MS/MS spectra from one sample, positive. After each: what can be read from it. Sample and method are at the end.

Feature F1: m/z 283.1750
- +++ [above 20% of base peak]: 89.0597 [C4H9O2+], 133.0858 [C6H13O3+], 265.1407
- ++ [5-20%]: 177.1125 [C8H17O4+], 225.1098
- + [below 5%]: 155.1063 [C9H15O2+]
-> [M+H]+ of C12H26O7, probably Hexaethylene glycol, OCCOCCOCCOCCOCCOCCO. Likely class: Organooxygen compounds. (p = 0.85). RT 109 s.
Ranked candidates for C12H26O7 [M+H]+: 0.85 Hexaethylene glycol, OCCOCCOCCOCCOCCOCCO | 0.15 other

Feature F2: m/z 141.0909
- +++ [above 20% of base peak]: 95.0491 [C6H7O+ (C2H6O lost)], 95.0855 [C7H11+ (CH2O2 lost)], 113.9636
- ++ [5-20%]: 67.0546 [C5H7+ (C3H6O2 lost)], 71.0494 [C4H7O+ (C4H6O lost)], 72.9373, 81.0700 [C6H9+ (C2H4O2 lost)], 90.9475, 97.0646 [C6H9O+ (C2H4O lost)], 99.0439 [C5H7O2+ (C3H6 lost)], 112.0866, 123.0801 [C8H11O+ (H2O lost)], 131.9741, 141.0912 [C8H13O2+ precursor]
-> Likely formula C8H12O2 ([M+H]+, ion C8H13O2+). (p = 0.73). RT 109 s.

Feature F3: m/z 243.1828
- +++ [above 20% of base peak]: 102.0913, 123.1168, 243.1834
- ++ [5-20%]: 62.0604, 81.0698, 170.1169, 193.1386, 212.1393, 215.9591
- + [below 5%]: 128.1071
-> Fragments with one fitting formula: 123.1168 C9H15+, 102.0913 C5H12NO+, 81.0698 C6H9+, 62.0604 C2H8NO+. RT 110 s.

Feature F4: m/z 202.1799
- +++ [above 20% of base peak]: 60.0560, 62.0604 [C2H8NO+]
- ++ [5-20%]: 57.0703 [C4H9+], 81.0700 [C6H9+], 99.0804 [C6H11O+], 102.0912 [C5H12NO+], 123.1168 [C9H15+ (C2H9NO2 lost)], 202.1801 [C11H24NO2+ precursor]
-> Tentatively 4-Hydroxy-1-(2-hydroxyethyl)-2,2,6,6-tetramethylpiperidine, CC1(C)CC(O)CC(C)(C)N1CCO or a related isomer (C11H23NO2, [M+H]+). (p = 0.55). RT 111 s.
Ranked candidates for C11H23NO2 [M+H]+: 0.44 4-Hydroxy-1-(2-hydroxyethyl)-2,2,6,6-tetramethylpiperidine, CC1(C)CC(O)CC(C)(C)N1CCO | 0.56 other

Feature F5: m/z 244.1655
- +++ [above 20% of base peak]: 60.0560, 170.1175 [C9H16NO2+ (C2H6N2O lost)], 212.1392 [C10H18N3O2+ (CH4O lost)]
- ++ [5-20%]: 93.0699 [C7H9+], 102.0914 [C5H12NO+], 107.0857 [C8H11+], 135.0803 [C9H11O+], 152.1067 [C9H14NO+ (C2H8N2O2 lost)], 153.0910 [C9H13O2+ (C2H9N3O lost)], 244.1628 [C11H22N3O3+ precursor]
-> Tentative composition C11H22N3O3+. (p = 0.51). RT 113 s.

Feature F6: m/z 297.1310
- +++ [above 20% of base peak]: 297.1304 [C13H22NaO6+ precursor]
- ++ [5-20%]: 239.0892 [C10H16NaO5+ (C3H6O lost)], 279.1208 [C13H20NaO5+ (H2O lost)]
- + [below 5%]: 55.0545 [C4H7+], 60.0563, 60.9587, 75.9463, 83.0861 [C6H11+], 87.0576, 90.8964, 95.0852 [C7H11+], 138.1186, 267.1181
-> Tentative composition C13H22NaO6+. (p = 0.79). RT 114 s.
Ranked candidates for C13H22O6 [M+Na]+: 0.11 COC1C(C2COC(C)(C)O2)OC2OC(C)(C)OC21 | 0.03 CC(=O)OCC1OC(C)(C)OC1C1COC(C)(C)O1 | 0.86 other

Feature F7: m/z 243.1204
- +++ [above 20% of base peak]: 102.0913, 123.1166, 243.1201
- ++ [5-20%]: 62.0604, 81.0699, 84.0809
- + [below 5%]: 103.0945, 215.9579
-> Fragments with one fitting formula: 102.0913 C5H12NO+, 84.0809 C5H10N+, 81.0699 C6H9+, 62.0604 C2H8NO+. RT 116 s.

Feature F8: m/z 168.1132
- +++ [above 20% of base peak]: 108.0555 [C5H6N3+ (C3H8O lost)], 168.1129 [C8H14N3O+ precursor]
- ++ [5-20%]: 141.0544, 154.0611
- + [below 5%]: 109.0282, 109.0647 [C7H9O+ (CH5N3 lost)], 110.0681, 111.0440, 126.0306, 126.0663 [C5H8N3O+ (C3H6 lost)], 126.0914 [C7H12NO+ (CH2N2 lost)], 139.9819, 140.1068, 150.1010
-> Tentative composition C8H14N3O+. Another ion of the same compound would help confirm this. (p = 0.88). RT 117 s.

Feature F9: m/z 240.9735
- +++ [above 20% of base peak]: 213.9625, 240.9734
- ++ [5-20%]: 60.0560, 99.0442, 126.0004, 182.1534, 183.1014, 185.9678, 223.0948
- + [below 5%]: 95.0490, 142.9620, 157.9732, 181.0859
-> Likely inorganic or metal-containing ion. (p = 0.80). RT 118 s.

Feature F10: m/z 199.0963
- +++ [above 20% of base peak]: 60.0560, 93.0698 [C7H9+], 95.0491 [C6H7O+], 97.0646 [C6H9O+], 111.0804 [C7H11O+ (C3H4O3 lost)], 123.0440 [C7H7O2+ (C3H8O2 lost)], 135.0803 [C9H11O+ (CH2O2 + H2O lost)], 139.0751 [C8H11O2+ (C2H4O2 lost)], 139.1312, 140.0466 [C7H8O3+•], 140.1150, 141.0544 [C7H9O3+ (C3H6O lost)], 181.0858 [C10H13O3+ (H2O lost)], 199.0958 [C10H15O4+ precursor]
-> Likely formula C10H14O4 ([M+H]+, ion C10H15O4+). (p = 0.80). RT 119 s.

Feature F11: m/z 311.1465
- +++ [above 20% of base peak]: 311.1458 [C14H24NaO6+ precursor]
- ++ [5-20%]: 183.1017 [C10H15O3+], 293.1353 [C14H22NaO5+ (H2O lost)]
- + [below 5%]: 51.0671, 56.9673, 96.1152, 98.0296, 121.1236, 165.0903 [C10H13O2+], 247.2279, 253.1048 [C11H18NaO5+ (C3H6O lost)]
-> Tentative composition C14H24NaO6+. (p = 0.87). RT 119 s.

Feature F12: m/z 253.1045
- +++ [above 20% of base peak]: 89.0596 [C4H9O2+], 253.1049 [C11H18NaO5+ precursor]
- ++ [5-20%]: 195.1224
- + [below 5%]: 95.0852 [C7H11+], 99.0440 [C5H7O2+], 107.0706 [C4H11O3+], 133.0858 [C6H13O3+], 179.0699 [C10H11O3+ (CH7NaO2 lost)], 235.1333
-> Tentative composition C11H18NaO5+. Another ion of the same compound would help confirm this. (p = 0.85). RT 120 s.

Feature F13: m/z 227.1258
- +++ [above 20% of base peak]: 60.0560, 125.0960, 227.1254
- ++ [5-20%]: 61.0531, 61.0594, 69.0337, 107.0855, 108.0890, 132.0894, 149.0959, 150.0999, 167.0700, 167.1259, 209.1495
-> Fragments with one fitting formula: 149.0959 C10H13O+, 125.0960 C8H13O+. RT 121 s.

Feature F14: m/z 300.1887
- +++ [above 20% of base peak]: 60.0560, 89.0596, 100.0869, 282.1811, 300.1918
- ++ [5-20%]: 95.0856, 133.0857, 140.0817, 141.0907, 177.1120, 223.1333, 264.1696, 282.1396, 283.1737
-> Fragments with one fitting formula: 133.0857 C6H13O3+, 100.0869 C4H10N3+, 95.0856 C7H11+, 89.0596 C4H9O2+. RT 122 s.

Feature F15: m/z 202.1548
- +++ [above 20% of base peak]: 60.0560
- ++ [5-20%]: 62.0604, 81.0700 [C6H9+], 99.0804 [C6H11O+], 143.1065 [C8H15O2+ (CH5N3 lost)], 202.1551 [C9H20N3O2+ precursor]
-> Likely formula C9H19N3O2 ([M+H]+, ion C9H20N3O2+). (p = 0.85). RT 122 s.

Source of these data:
Source given for the study: environmental samples
Acquired on: Q Exactive
Study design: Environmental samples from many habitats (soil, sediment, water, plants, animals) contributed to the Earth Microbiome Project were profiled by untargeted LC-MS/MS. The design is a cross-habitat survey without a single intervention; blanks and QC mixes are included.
Sample: method: C18 reversed-phase, positive mode, Q Exactive DDA
Project: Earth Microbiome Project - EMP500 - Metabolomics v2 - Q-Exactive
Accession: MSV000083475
